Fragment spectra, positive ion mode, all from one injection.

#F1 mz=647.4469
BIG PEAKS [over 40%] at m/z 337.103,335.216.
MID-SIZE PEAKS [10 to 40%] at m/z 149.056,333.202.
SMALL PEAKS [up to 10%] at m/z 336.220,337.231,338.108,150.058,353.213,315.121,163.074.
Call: Ion formula C36H64NaO8+; adduct and structure open. It comes off at 6.2 min.

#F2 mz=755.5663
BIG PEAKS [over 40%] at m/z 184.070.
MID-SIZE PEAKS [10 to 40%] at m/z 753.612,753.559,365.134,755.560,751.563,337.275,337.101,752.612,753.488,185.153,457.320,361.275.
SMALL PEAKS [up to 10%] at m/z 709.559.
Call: Best ion formula, uncertain: C42H80N2O7P+. It comes off at 10.2 min.

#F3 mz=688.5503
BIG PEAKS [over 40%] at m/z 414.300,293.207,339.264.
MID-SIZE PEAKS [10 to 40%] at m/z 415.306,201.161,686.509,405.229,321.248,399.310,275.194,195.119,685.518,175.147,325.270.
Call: Best ion formula, uncertain: C42H74NO6+. It comes off at 10.5 min.

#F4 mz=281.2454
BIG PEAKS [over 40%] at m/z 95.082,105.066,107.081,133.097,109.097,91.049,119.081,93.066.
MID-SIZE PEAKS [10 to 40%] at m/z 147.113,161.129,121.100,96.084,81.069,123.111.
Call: Low-mass fragments fit 121.100 C9H13+, 81.069 C6H9+. It comes off at 8.5 min.

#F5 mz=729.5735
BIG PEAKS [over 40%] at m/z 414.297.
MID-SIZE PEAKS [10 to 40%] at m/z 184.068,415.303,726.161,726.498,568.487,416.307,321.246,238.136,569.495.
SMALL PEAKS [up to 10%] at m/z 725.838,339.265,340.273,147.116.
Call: Best ion formula, uncertain: C44H77N2O6+. Another ion of the same compound would help confirm this. Confidence 0.63. It comes off at 10.0 min.
Fragment ions: 147.116 C11H15+ | 339.265 C19H35N2O3+ | 568.487 C41H62N+ | 569.495 C41H63N+•

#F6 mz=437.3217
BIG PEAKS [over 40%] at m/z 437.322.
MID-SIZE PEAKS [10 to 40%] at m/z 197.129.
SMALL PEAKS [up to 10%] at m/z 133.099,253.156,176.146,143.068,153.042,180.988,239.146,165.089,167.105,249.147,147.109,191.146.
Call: Unassigned. It comes off at 9.0 min.

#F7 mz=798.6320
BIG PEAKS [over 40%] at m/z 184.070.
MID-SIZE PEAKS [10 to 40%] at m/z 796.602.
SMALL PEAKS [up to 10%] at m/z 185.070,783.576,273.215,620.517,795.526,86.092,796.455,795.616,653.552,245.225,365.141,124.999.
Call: Best ion formula, uncertain: C46H89NO7P+. It comes off at 9.5 min.

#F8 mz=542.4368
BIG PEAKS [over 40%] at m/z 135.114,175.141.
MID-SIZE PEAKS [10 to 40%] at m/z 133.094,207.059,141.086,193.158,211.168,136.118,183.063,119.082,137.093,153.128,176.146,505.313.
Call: Low-mass fragments fit 153.128 C10H17O+. It comes off at 9.3 min.

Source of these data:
Species: Homo sapiens
Mass spectrometer: maXis
Study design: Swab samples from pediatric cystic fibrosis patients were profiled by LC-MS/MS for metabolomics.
Method: maXis LC-MS/MS
Clinical group: pediatric cystic fibrosis
Dataset: Pediatric CF samples
Repository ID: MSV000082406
